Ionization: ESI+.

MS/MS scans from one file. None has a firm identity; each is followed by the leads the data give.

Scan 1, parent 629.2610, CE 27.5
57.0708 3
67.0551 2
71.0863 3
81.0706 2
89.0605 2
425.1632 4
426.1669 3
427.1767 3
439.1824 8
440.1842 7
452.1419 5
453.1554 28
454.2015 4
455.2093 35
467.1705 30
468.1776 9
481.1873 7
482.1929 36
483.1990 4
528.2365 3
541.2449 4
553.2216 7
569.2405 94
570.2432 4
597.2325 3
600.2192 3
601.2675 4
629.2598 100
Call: Best ion formula, uncertain: C34H37N4O8+. Estimated probability 0.56.
Assigned peaks: m/z 455.2093 C27H27N4O3+ | m/z 468.1776 C24H26N3O7+ | m/z 482.1929 C25H28N3O7+ | m/z 541.2449 C31H33N4O5+ loss of C3H4O3 | m/z 569.2405 C32H33N4O6+ loss of C2H4O2 | m/z 601.2675 C33H37N4O7+ loss of CO | m/z 629.2598 precursor

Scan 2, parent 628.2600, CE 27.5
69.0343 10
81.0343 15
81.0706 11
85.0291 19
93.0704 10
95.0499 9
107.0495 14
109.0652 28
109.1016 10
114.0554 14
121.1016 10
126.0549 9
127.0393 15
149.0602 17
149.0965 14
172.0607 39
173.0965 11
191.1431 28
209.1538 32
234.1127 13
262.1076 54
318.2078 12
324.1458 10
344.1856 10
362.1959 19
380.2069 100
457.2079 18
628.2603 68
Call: Best ion formula, uncertain: C29H42NO14+. Estimated probability 0.82.
Assigned peaks: m/z 69.0343 C4H5O+ | m/z 81.0343 C5H5O+ | m/z 81.0706 C6H9+ | m/z 85.0291 C4H5O2+ | m/z 93.0704 C7H9+ | m/z 95.0499 C6H7O+ | m/z 107.0495 C7H7O+ | m/z 109.0652 C7H9O+ | m/z 109.1016 C8H13+ | m/z 114.0554 C5H8NO2+ | m/z 121.1016 C9H13+ | m/z 126.0549 C6H8NO2+ | m/z 127.0393 C6H7O3+ | m/z 149.0602 C9H9O2+ | m/z 149.0965 C10H13O+ | m/z 172.0607 C7H10NO4+ | m/z 173.0965 C12H13O+ | m/z 191.1431 C13H19O+ | m/z 209.1538 C13H21O2+ | m/z 234.1127 C13H16NO3+ | m/z 262.1076 C14H16NO4+ | m/z 318.2078 C19H28NO3+ | m/z 324.1458 C16H22NO6+ | m/z 344.1856 C20H26NO4+ | m/z 362.1959 C20H28NO5+ | m/z 380.2069 C20H30NO6+ | m/z 457.2079 C22H33O10+ | m/z 628.2603 precursor

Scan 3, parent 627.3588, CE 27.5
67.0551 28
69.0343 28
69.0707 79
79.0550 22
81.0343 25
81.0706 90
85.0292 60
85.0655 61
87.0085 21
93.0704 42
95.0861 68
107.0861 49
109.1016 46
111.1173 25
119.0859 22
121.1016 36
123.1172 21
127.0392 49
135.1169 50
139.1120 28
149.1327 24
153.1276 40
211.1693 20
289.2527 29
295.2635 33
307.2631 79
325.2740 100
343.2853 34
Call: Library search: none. No formula scored well. Fragments with one fitting formula: 153.1276 C10H17O+, 149.1327 C11H17+, 139.1120 C9H15O+, 135.1169 C10H15+, 127.0392 C6H7O3+, 123.1172 C9H15+, 121.1016 C9H13+, 119.0859 C9H11+, 111.1173 C8H15+, 109.1016 C8H13+, 107.0861 C8H11+, 95.0861 C7H11+, 93.0704 C7H9+, 85.0655 C5H9O+, 85.0292 C4H5O2+, 81.0706 C6H9+, 79.0550 C6H7+.

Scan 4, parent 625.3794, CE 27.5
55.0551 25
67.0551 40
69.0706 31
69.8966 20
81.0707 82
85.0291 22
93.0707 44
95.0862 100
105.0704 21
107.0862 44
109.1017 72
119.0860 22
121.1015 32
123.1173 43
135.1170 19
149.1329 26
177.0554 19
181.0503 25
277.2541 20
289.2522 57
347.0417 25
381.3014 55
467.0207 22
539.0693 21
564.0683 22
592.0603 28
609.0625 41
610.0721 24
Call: Best ion formula, uncertain: C30H57O13+. Estimated probability 0.51.
Assigned peaks: m/z 55.0551 C4H7+ | m/z 67.0551 C5H7+ | m/z 69.0706 C5H9+ | m/z 81.0707 C6H9+ | m/z 85.0291 C4H5O2+ | m/z 93.0707 C7H9+ | m/z 95.0862 C7H11+ | m/z 105.0704 C8H9+ | m/z 107.0862 C8H11+ | m/z 109.1017 C8H13+ | m/z 119.0860 C9H11+ | m/z 121.1015 C9H13+ | m/z 123.1173 C9H15+ | m/z 135.1170 C10H15+ | m/z 149.1329 C11H17+ | m/z 177.0554 C10H9O3+ | m/z 181.0503 C9H9O4+ | m/z 277.2541 C19H33O+ | m/z 289.2522 C20H33O+ | m/z 381.3014 C23H41O4+

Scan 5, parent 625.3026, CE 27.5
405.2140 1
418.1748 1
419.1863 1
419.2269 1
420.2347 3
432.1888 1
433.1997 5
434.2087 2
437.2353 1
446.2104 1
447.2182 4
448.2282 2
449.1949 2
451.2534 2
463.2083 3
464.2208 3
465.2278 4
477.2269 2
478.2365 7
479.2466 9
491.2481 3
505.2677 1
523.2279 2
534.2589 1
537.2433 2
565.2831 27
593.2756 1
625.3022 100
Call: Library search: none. No formula scored well. Mass differences fit C2H4O2 to 565.2831, C6H10O4 to 479.2466.

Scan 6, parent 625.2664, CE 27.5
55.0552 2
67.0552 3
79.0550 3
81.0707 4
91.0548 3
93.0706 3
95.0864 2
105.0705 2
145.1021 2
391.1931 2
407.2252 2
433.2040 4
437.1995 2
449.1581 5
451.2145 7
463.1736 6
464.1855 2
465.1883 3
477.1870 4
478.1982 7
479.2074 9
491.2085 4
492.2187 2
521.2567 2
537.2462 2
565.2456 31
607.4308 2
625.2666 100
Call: Ion C35H37N4O7+, likely [M+H]+ of C35H36N4O7; structure open. Estimated probability 0.76.
Assigned peaks: m/z 55.0552 C4H7+ | m/z 67.0552 C5H7+ | m/z 79.0550 C6H7+ | m/z 81.0707 C6H9+ | m/z 91.0548 C7H7+ | m/z 93.0706 C7H9+ | m/z 95.0864 C7H11+ | m/z 105.0705 C8H9+ | m/z 145.1021 C11H13+ | m/z 391.1931 C26H23N4+ | m/z 433.2040 C28H25N4O+ | m/z 449.1581 C24H23N3O6+• | m/z 451.2145 C28H27N4O2+ | m/z 463.1736 C25H25N3O6+• | m/z 464.1855 C30H26NO4+ | m/z 478.1982 C26H28N3O6+ | m/z 492.2187 C32H30NO4+ | m/z 521.2567 C32H33N4O3+ | m/z 565.2456 C33H33N4O5+ loss of C2H4O2 | m/z 625.2666 precursor
Chance of each structure for C35H36N4O7 [M+H]+: 0.11 CC1=C(CCC(=O)O)C2=CC3=NC(=Cc4[nH]c(c(=C(C)O)c4C)=CC4=NC(=CC1=N2)C(CCC(=O)O)=C4C)C(C)=C3CCC(=O)O | 0.89 other

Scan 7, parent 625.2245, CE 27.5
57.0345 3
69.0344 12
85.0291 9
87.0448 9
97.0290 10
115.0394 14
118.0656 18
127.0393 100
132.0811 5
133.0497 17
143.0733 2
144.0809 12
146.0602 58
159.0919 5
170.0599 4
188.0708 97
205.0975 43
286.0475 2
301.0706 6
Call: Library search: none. Formula candidates: C28H37N2O14+ (score 0.45, explains 93%). Fragments with one fitting formula: 159.0919 C10H11N2+, 144.0809 C10H10N+, 133.0497 C5H9O4+, 127.0393 C6H7O3+, 118.0656 C8H8N+, 115.0394 C5H7O3+, 97.0290 C5H5O2+, 87.0448 C4H7O2+, 85.0291 C4H5O2+.

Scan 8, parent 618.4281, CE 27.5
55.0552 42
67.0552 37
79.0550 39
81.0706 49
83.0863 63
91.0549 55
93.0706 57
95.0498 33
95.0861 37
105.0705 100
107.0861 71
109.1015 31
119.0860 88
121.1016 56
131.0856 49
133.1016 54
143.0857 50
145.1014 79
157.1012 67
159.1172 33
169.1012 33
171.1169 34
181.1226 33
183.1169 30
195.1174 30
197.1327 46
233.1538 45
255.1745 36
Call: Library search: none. Formula candidates: C36H61NO5P+ (score 0.21, explains 92%). Fragments with one fitting formula: 171.1169 C13H15+, 169.1012 C13H13+, 159.1172 C12H15+, 157.1012 C12H13+, 145.1014 C11H13+, 143.0857 C11H11+, 133.1016 C10H13+, 131.0856 C10H11+, 121.1016 C9H13+, 119.0860 C9H11+, 109.1015 C8H13+, 107.0861 C8H11+, 105.0705 C8H9+, 95.0861 C7H11+, 95.0498 C6H7O+, 93.0706 C7H9+, 91.0549 C7H7+, 83.0863 C6H11+, 81.0706 C6H9+, 79.0550 C6H7+. Possible markers: 91.0549 (benzyl or tropylium).

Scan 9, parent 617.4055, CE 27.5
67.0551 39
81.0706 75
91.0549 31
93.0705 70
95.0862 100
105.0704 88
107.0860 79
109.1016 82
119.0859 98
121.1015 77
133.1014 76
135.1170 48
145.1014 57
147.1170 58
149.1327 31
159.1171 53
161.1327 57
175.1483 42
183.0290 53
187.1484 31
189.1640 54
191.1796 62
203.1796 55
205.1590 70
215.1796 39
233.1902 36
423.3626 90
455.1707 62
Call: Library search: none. Formula candidates: C36H57O8+ (score 0.75, explains 95%). Top candidate: [M+H]+ of C36H56O8. Under C36H57O8+: main product ions: 423.3626 C30H47O+, 233.1902 C16H25O+, 215.1796 C16H23+, 205.1590 C14H21O+, 203.1796 C15H23+, 191.1796 C14H23+, 189.1640 C14H21+, 187.1484 C14H19+, 183.0290 C8H7O5+, 175.1483 C13H19+, 161.1327 C12H17+, 159.1171 C12H15+, 149.1327 C11H17+, 147.1170 C11H15+, 145.1014 C11H13+, 135.1170 C10H15+, 133.1014 C10H13+, 121.1015 C9H13+, 119.0859 C9H11+, 109.1016 C8H13+, 107.0860 C8H11+, 105.0704 C8H9+, 95.0862 C7H11+, 93.0705 C7H9+, 91.0549 C7H7+, 81.0706 C6H9+, 67.0551 C5H7+.

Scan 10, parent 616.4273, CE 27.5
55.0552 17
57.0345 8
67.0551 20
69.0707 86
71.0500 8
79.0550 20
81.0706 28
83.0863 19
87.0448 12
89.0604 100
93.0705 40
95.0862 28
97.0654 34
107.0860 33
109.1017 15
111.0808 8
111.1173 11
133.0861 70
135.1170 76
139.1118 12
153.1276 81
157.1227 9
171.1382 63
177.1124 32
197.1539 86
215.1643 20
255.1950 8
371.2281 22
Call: Best ion formula, uncertain: C29H62NO12+. Estimated probability 0.56.
Assigned peaks: m/z 55.0552 C4H7+ | m/z 57.0345 C3H5O+ | m/z 67.0551 C5H7+ | m/z 69.0707 C5H9+ | m/z 71.0500 C4H7O+ | m/z 79.0550 C6H7+ | m/z 81.0706 C6H9+ | m/z 83.0863 C6H11+ | m/z 87.0448 C4H7O2+ | m/z 89.0604 C4H9O2+ | m/z 93.0705 C7H9+ | m/z 95.0862 C7H11+ | m/z 97.0654 C6H9O+ | m/z 107.0860 C8H11+ | m/z 109.1017 C8H13+ | m/z 111.0808 C7H11O+ | m/z 111.1173 C8H15+ | m/z 133.0861 C6H13O3+ | m/z 135.1170 C10H15+ | m/z 139.1118 C9H15O+ | m/z 153.1276 C10H17O+ | m/z 157.1227 C9H17O2+ | m/z 171.1382 C10H19O2+ | m/z 177.1124 C8H17O4+ | m/z 197.1539 C12H21O2+ | m/z 215.1643 C12H23O3+ | m/z 255.1950 C15H27O3+ | m/z 371.2281 C16H35O9+
Chance of each structure for C29H58O12 [M+NH4]+: 0.10 CCCCCCCCC(=O)OCCOCCOCCOCCOCCOCCOCCOCCOCCOCCO | 0.90 other

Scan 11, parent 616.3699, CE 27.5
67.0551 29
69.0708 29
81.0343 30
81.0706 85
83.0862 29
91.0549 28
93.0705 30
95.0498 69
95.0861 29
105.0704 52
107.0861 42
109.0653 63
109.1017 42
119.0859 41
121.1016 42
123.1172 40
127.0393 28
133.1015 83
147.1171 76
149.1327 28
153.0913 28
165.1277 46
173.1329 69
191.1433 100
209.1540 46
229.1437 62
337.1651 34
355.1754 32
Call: Best ion formula, uncertain: C31H54NO11+. Estimated probability 0.59.
Assigned peaks: m/z 67.0551 C5H7+ | m/z 69.0708 C5H9+ | m/z 81.0343 C5H5O+ | m/z 81.0706 C6H9+ | m/z 83.0862 C6H11+ | m/z 91.0549 C7H7+ | m/z 93.0705 C7H9+ | m/z 95.0498 C6H7O+ | m/z 95.0861 C7H11+ | m/z 105.0704 C8H9+ | m/z 107.0861 C8H11+ | m/z 109.0653 C7H9O+ | m/z 109.1017 C8H13+ | m/z 119.0859 C9H11+ | m/z 121.1016 C9H13+ | m/z 123.1172 C9H15+ | m/z 127.0393 C6H7O3+ | m/z 133.1015 C10H13+ | m/z 147.1171 C11H15+ | m/z 149.1327 C11H17+ | m/z 153.0913 C9H13O2+ | m/z 165.1277 C11H17O+ | m/z 173.1329 C13H17+ | m/z 191.1433 C13H19O+ | m/z 209.1540 C13H21O2+ | m/z 229.1437 C12H21O4+ | m/z 337.1651 C18H25O6+ | m/z 355.1754 C18H27O7+

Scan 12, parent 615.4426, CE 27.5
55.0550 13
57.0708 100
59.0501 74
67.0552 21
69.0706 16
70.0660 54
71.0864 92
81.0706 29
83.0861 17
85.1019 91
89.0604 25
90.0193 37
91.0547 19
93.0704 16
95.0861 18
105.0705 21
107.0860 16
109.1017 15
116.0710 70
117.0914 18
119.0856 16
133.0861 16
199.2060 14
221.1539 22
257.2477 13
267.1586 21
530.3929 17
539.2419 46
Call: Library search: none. No formula scored well. Fragments with one fitting formula: 133.0861 C6H13O3+, 119.0856 C9H11+, 117.0914 C6H13O2+, 116.0710 C5H10NO2+, 109.1017 C8H13+, 107.0860 C8H11+, 105.0705 C8H9+, 95.0861 C7H11+, 93.0704 C7H9+, 91.0547 C7H7+, 89.0604 C4H9O2+, 85.1019 C6H13+, 83.0861 C6H11+, 81.0706 C6H9+, 69.0706 C5H9+. Possible markers: 133.0861 (polyethylene glycol unit), 91.0547 (benzyl or tropylium), 89.0604 (polyethylene glycol unit).

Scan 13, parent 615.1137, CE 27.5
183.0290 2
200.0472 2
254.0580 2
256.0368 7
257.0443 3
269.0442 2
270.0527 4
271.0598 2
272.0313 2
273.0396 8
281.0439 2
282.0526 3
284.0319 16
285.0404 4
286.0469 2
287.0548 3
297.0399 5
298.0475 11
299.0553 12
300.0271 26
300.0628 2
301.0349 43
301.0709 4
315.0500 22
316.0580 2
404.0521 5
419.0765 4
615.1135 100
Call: Ion C32H23O13+, likely [M+H]+ of C32H22O13; structure open. Estimated probability 0.79.
Assigned peaks: m/z 183.0290 C8H7O5+ | m/z 256.0368 C14H8O5+• | m/z 257.0443 C14H9O5+ | m/z 269.0442 C15H9O5+ | m/z 271.0598 C15H11O5+ | m/z 273.0396 C14H9O6+ | m/z 284.0319 C15H8O6+• | m/z 285.0404 C15H9O6+ | m/z 287.0548 C15H11O6+ | m/z 297.0399 C16H9O6+ | m/z 298.0475 C16H10O6+• | m/z 299.0553 C16H11O6+ | m/z 300.0271 C15H8O7+• | m/z 301.0349 C15H9O7+ | m/z 301.0709 C16H13O6+ | m/z 315.0500 C16H11O7+ | m/z 404.0521 C22H12O8+• | m/z 419.0765 C23H15O8+ | m/z 615.1135 precursor

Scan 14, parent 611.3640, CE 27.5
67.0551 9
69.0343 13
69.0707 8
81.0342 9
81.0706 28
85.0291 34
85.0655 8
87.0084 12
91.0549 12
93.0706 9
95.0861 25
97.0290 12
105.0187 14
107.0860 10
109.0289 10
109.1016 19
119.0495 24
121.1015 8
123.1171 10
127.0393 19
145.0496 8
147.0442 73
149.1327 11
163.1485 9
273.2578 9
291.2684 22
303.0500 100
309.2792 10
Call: Best ion formula, uncertain: C29H55O13+. Estimated probability 0.64.
Assigned peaks: m/z 67.0551 C5H7+ | m/z 69.0343 C4H5O+ | m/z 69.0707 C5H9+ | m/z 81.0342 C5H5O+ | m/z 81.0706 C6H9+ | m/z 85.0291 C4H5O2+ | m/z 85.0655 C5H9O+ | m/z 87.0084 C3H3O3+ | m/z 91.0549 C7H7+ | m/z 93.0706 C7H9+ | m/z 95.0861 C7H11+ | m/z 97.0290 C5H5O2+ | m/z 105.0187 C3H5O4+ | m/z 107.0860 C8H11+ | m/z 109.0289 C6H5O2+ | m/z 109.1016 C8H13+ | m/z 119.0495 C8H7O+ | m/z 121.1015 C9H13+ | m/z 123.1171 C9H15+ | m/z 127.0393 C6H7O3+ | m/z 145.0496 C6H9O4+ | m/z 147.0442 C9H7O2+ | m/z 149.1327 C11H17+ | m/z 163.1485 C12H19+ | m/z 273.2578 C20H33+ | m/z 291.2684 C20H35O+ | m/z 309.2792 C20H37O2+

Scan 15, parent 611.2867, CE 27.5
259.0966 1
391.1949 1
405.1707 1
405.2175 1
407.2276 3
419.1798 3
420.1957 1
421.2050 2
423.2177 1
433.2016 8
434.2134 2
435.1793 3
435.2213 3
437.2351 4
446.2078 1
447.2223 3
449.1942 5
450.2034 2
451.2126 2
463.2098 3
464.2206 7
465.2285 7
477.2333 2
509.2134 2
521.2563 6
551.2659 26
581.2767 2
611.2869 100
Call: Ion C35H39N4O6+, likely [M+H]+ of C35H38N4O6; structure open. Likely class: Tetrapyrroles and derivatives. Estimated probability 0.76.
Assigned peaks: m/z 259.0966 C15H15O4+ | m/z 405.2175 C25H29N2O3+ | m/z 419.1798 C33H23+ | m/z 420.1957 C29H26NO2+ | m/z 434.2134 C30H28NO2+ | m/z 435.1793 C24H25N3O5+• | m/z 435.2213 C30H29NO2+• | m/z 437.2351 C28H29N4O+ | m/z 446.2078 C26H28N3O4+ | m/z 449.1942 C25H27N3O5+• | m/z 450.2034 C25H28N3O5+ | m/z 463.2098 C26H29N3O5+• | m/z 521.2563 C32H33N4O3+ loss of C3H6O3 | m/z 551.2659 C33H35N4O4+ loss of C2H4O2 | m/z 581.2767 C34H37N4O5+ loss of CH2O | m/z 611.2869 precursor

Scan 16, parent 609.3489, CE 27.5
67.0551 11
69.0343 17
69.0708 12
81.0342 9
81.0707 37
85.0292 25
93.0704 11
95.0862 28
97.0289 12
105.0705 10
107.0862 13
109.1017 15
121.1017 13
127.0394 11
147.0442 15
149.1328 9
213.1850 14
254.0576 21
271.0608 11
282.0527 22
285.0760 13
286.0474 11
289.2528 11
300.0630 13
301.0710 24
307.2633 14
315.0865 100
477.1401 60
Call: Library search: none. No formula scored well. Fragments with one fitting formula: 149.1328 C11H17+, 127.0394 C6H7O3+, 121.1017 C9H13+, 109.1017 C8H13+, 107.0862 C8H11+, 105.0705 C8H9+, 97.0289 C5H5O2+, 95.0862 C7H11+, 93.0704 C7H9+, 81.0342 C5H5O+.

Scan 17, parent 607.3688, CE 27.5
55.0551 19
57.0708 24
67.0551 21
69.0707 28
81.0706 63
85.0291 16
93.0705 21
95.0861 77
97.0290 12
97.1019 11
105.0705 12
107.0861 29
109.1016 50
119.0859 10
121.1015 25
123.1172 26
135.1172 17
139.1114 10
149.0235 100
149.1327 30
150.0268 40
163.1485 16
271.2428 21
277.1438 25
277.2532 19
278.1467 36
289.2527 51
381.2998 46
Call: Best ion formula, uncertain: C30H55O12+. Estimated probability 0.51.
Assigned peaks: m/z 55.0551 C4H7+ | m/z 57.0708 C4H9+ | m/z 67.0551 C5H7+ | m/z 69.0707 C5H9+ | m/z 81.0706 C6H9+ | m/z 85.0291 C4H5O2+ | m/z 93.0705 C7H9+ | m/z 95.0861 C7H11+ | m/z 97.0290 C5H5O2+ | m/z 97.1019 C7H13+ | m/z 105.0705 C8H9+ | m/z 107.0861 C8H11+ | m/z 109.1016 C8H13+ | m/z 119.0859 C9H11+ | m/z 121.1015 C9H13+ | m/z 123.1172 C9H15+ | m/z 135.1172 C10H15+ | m/z 139.1114 C9H15O+ | m/z 149.0235 C8H5O3+ | m/z 149.1327 C11H17+ | m/z 163.1485 C12H19+ | m/z 271.2428 C20H31+ | m/z 277.1438 C16H21O4+ | m/z 277.2532 C19H33O+ | m/z 289.2527 C20H33O+ | m/z 381.2998 C23H41O4+
Chance of each structure for C30H54O12 [M+H]+: 0.08 CCCCCCCCC=CCCCCCCCC(=O)OC1(C2(CO)OC(CO)C(O)C2O)OC(CO)C(O)C(O)C1O | 0.04 CC(CCCCCC=CCCCCCCCC(=O)O)OC1CC(CO)C(O)C(O)C1OC1OC(CO)C(O)C(O)C1O | 0.88 other

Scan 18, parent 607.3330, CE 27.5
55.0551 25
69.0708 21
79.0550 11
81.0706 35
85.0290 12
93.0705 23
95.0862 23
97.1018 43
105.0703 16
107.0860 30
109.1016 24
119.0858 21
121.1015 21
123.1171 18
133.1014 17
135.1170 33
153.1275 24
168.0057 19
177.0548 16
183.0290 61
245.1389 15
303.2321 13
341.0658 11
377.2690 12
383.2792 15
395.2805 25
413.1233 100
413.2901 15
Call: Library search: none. No formula scored well. Fragments with one fitting formula: 153.1275 C10H17O+, 135.1170 C10H15+, 133.1014 C10H13+, 123.1171 C9H15+, 121.1015 C9H13+, 119.0858 C9H11+, 109.1016 C8H13+, 107.0860 C8H11+, 105.0703 C8H9+, 97.1018 C7H13+, 95.0862 C7H11+, 93.0705 C7H9+, 85.0290 C4H5O2+, 81.0706 C6H9+, 79.0550 C6H7+.

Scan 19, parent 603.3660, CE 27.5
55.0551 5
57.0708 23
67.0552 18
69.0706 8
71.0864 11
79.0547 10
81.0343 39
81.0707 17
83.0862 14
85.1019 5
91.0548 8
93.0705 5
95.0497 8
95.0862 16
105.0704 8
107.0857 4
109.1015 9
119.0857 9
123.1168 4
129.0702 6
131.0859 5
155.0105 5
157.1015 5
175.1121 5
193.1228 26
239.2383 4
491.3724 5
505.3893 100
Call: A weak lead: PA 28:3;O, C31H55O9P, [M+H]+. Estimated probability 0.77.
Assigned peaks: m/z 55.0551 C4H7+ | m/z 57.0708 C4H9+ | m/z 67.0552 C5H7+ | m/z 69.0706 C5H9+ | m/z 71.0864 C5H11+ | m/z 79.0547 C6H7+ | m/z 81.0343 C5H5O+ | m/z 81.0707 C6H9+ | m/z 83.0862 C6H11+ | m/z 85.1019 C6H13+ | m/z 91.0548 C7H7+ | m/z 93.0705 C7H9+ | m/z 95.0497 C6H7O+ | m/z 95.0862 C7H11+ | m/z 105.0704 C8H9+ | m/z 109.1015 C8H13+ | m/z 119.0857 C9H11+ | m/z 129.0702 C10H9+ | m/z 131.0859 C10H11+ | m/z 155.0105 C3H8O5P+ | m/z 157.1015 C12H13+ | m/z 175.1121 C12H15O+ | m/z 193.1228 C12H17O2+ | m/z 491.3724 C30H51O5+ | m/z 505.3893 C31H53O5+ loss of H3PO4
